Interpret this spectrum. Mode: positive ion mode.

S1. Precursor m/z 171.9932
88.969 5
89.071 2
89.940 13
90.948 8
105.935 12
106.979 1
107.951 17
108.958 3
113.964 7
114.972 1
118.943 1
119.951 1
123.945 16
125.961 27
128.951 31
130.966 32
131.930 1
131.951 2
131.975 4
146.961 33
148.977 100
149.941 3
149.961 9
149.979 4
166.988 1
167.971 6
Likely inorganic or metal-containing ion. Estimated probability 0.80. RT 34 s.

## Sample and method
Mass spectrometer: Q Exactive
Study design: Samples were analyzed by untargeted data-dependent MS/MS to profile the chemicals of the indoor habitat. The runs include blanks and a QC, and no treatment comparison is designed.
Run type: blank
Dataset: MS Human Habitat Group 4
Keywords: Room, floor, furniture, environment
Accession: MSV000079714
